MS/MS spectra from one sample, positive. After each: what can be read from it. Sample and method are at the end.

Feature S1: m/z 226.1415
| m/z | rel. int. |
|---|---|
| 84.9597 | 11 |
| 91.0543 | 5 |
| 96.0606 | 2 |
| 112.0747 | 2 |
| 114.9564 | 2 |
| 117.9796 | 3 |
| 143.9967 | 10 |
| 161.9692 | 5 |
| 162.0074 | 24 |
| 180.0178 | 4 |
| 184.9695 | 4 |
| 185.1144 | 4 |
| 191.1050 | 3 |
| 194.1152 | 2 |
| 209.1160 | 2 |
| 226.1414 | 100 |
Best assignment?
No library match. Formula: undetermined. Neutral losses: H2O + NH3 to 191.1050. Observed at 4.9 min.

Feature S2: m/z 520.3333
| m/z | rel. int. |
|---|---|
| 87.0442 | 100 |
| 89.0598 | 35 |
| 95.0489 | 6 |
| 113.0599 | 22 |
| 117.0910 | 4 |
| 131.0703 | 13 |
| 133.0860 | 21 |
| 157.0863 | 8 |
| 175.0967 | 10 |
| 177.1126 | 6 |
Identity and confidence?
Likely undecaethylene glycol, OCCOCCOCCOCCOCCOCCOCCOCCOCCOCCOCCO (C22H46O12, [M+NH4]+). Likely class: Organooxygen compounds. Confidence 0.71. Observed at 5.0 min.
Possible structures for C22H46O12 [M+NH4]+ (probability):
- 0.71 undecaethylene glycol, OCCOCCOCCOCCOCCOCCOCCOCCOCCOCCOCCO
- 0.29 not listed
Assigned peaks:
- 87.0442 C4H7O2+
- 89.0598 C4H9O2+
- 95.0489 C6H7O+
- 113.0599 C6H9O2+
- 117.0910 C6H13O2+
- 131.0703 C6H11O3+
- 133.0860 C6H13O3+
- 157.0863 C8H13O3+
- 175.0967 C8H15O4+
- 177.1126 C8H17O4+

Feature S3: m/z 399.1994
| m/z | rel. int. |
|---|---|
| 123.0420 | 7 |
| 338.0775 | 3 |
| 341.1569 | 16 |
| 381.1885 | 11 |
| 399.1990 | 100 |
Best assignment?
Tentative composition C18H32NaO8+. Confidence 0.85. Observed at 5.1 min.
Assigned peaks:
- 123.0420 C5H8NaO2+
- 341.1569 C15H26NaO7+
- 381.1885 C18H30NaO7+
- 399.1990 C18H32NaO8+ precursor

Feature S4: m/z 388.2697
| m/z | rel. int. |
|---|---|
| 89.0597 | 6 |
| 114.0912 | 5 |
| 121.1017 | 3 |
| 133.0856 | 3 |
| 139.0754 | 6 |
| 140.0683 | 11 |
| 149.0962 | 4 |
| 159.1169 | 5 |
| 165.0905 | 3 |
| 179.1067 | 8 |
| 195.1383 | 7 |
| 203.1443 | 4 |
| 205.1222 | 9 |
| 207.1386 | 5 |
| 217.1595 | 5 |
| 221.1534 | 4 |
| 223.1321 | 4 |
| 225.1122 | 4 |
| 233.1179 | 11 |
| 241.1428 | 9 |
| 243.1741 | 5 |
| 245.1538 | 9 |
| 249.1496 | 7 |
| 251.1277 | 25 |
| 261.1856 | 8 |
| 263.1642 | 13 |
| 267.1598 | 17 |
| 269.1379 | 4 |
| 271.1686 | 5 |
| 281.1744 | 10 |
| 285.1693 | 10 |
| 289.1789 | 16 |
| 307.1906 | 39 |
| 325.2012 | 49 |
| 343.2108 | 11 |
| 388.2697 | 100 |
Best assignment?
Tentative composition C20H38NO6+. Confidence 0.52. Observed at 5.5 min.
Assigned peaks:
- 89.0597 C4H9O2+
- 121.1017 C9H13+
- 133.0856 C6H13O3+
- 139.0754 C8H11O2+
- 149.0962 C10H13O+
- 159.1169 C12H15+
- 165.0905 C10H13O2+
- 179.1067 C11H15O2+
- 195.1383 C12H19O2+
- 205.1222 C13H17O2+
- 207.1386 C13H19O2+
- 241.1428 C13H21O4+
- 243.1741 C17H23O+
- 261.1856 C17H25O2+
- 271.1686 C18H23O2+
- 285.1693 C15H25O5+
- 307.1906 C18H27O4+
- 325.2012 C18H29O5+
- 343.2108 C18H31O6+
- 388.2697 C20H38NO6+ precursor

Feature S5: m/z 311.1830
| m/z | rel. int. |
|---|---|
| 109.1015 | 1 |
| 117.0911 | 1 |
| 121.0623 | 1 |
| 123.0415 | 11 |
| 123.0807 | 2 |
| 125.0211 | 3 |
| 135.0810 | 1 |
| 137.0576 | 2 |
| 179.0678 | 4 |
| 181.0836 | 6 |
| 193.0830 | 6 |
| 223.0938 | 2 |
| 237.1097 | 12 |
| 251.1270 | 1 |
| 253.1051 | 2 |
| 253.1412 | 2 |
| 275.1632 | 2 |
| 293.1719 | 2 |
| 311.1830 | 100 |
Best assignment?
C15H28NaO5+; most likely C15H28O5 as [M+Na]+. No structure assigned. Confidence 0.80. Observed at 5.5 min.
Assigned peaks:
- 109.1015 C8H13+
- 117.0911 C6H13O2+
- 121.0623 C6H10NaO+
- 123.0415 C5H8NaO2+
- 125.0211 C4H6NaO3+
- 135.0810 C9H11O+
- 137.0576 C6H10NaO2+
- 179.0678 C8H12NaO3+
- 181.0836 C8H14NaO3+
- 193.0830 C9H14NaO3+
- 223.0938 C10H16NaO4+
- 237.1097 C11H18NaO4+
- 253.1051 C11H18NaO5+
- 253.1412 C12H22NaO4+
- 293.1719 C15H26NaO4+
- 311.1830 C15H28NaO5+ precursor

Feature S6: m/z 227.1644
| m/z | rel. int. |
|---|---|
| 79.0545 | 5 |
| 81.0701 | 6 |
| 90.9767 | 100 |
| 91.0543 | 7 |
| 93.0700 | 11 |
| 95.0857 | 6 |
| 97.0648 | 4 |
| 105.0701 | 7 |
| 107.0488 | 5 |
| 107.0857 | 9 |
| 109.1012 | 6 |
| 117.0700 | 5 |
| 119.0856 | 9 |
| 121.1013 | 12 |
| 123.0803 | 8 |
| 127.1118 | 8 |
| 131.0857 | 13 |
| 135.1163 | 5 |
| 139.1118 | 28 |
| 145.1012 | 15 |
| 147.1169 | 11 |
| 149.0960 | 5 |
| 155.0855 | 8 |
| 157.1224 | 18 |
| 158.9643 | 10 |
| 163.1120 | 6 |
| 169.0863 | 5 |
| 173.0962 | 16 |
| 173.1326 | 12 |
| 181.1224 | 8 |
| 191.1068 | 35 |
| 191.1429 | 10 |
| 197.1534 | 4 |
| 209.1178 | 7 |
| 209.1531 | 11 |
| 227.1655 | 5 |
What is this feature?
The ion is C13H23O3+. Observed at 5.7 min.

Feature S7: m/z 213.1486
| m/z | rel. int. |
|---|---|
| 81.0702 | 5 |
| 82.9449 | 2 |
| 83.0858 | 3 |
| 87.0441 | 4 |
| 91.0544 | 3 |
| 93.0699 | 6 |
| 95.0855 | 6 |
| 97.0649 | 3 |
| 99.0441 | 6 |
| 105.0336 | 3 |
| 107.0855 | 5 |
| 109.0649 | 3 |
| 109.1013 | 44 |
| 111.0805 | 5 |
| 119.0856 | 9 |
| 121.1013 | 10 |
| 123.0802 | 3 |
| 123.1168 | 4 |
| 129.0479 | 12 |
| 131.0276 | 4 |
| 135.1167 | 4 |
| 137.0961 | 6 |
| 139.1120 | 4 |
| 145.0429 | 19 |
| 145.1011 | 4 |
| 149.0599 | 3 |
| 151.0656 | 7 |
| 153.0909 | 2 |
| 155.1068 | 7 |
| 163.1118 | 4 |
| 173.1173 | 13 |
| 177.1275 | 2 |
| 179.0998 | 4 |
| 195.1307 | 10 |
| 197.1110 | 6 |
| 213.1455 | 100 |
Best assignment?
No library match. Formula: undetermined. Low-mass fragments fit 173.1173 C9H17O3+, 155.1068 C9H15O2+, 139.1120 C9H15O+, 137.0961 C9H13O+, 135.1167 C10H15+, 123.1168 C9H15+, 121.1013 C9H13+, 111.0805 C7H11O+, 109.1013 C8H13+, 109.0649 C7H9O+, 107.0855 C8H11+, 99.0441 C5H7O2+, 97.0649 C6H9O+, 95.0855 C7H11+, 93.0699 C7H9+, 87.0441 C4H7O2+, 83.0858 C6H11+, 81.0702 C6H9+. Observed at 5.8 min.

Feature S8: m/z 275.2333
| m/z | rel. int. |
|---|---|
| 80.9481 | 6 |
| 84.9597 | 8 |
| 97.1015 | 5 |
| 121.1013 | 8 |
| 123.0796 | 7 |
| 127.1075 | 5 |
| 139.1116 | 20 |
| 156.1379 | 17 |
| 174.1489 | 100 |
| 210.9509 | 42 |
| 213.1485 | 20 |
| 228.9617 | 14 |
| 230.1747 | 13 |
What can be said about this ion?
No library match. Formula: undetermined. Neutral losses: C2H7N to 230.1747. Low-mass fragments fit 174.1489 C9H20NO2+, 156.1379 C9H18NO+, 139.1116 C9H15O+, 97.1015 C7H13+. Observed at 5.8 min.

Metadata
Acquired on: Q Exactive
Run type: blank
Study: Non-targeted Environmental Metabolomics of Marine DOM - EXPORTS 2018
